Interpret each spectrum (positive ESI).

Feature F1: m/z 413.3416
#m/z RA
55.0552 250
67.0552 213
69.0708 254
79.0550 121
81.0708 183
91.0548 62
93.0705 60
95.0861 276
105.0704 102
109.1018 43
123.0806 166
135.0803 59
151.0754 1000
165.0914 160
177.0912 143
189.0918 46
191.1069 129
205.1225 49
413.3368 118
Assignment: Ion C28H45O2+, likely [M+H]+ of C28H44O2; structure open. (p = 0.81). It comes off at 712 s. Energy setting: 60.

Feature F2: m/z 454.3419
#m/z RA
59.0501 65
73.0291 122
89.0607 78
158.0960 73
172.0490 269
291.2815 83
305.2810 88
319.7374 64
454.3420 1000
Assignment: Low-mass fragments fit 89.0607 C4H9O2+, 73.0291 C3H5O2+. Possible markers: 89.0607 (polyethylene glycol unit). Formula: undetermined. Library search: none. It comes off at 712 s. Energy setting: 60.

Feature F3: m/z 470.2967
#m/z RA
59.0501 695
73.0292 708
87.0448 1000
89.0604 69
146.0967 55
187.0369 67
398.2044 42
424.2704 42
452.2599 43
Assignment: Assigned ions: 87.0448 C4H7O2+, 73.0292 C3H5O2+, 59.0501 C3H7O+. Ion formula probably C21H44NO10+. (p = 0.57). It comes off at 714 s. Energy setting: 60.

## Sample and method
Organism: Rattus norvegicus
Acquired on: Thermo Q Exactive Orbitrap
Preparation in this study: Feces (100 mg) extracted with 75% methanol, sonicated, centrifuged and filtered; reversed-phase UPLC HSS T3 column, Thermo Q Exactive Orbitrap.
Health: healthy control
Treatment: normal saline (control)
Material: feces
Sample metadata: concentration: 0.90%; duration: 2 weeks
Dataset: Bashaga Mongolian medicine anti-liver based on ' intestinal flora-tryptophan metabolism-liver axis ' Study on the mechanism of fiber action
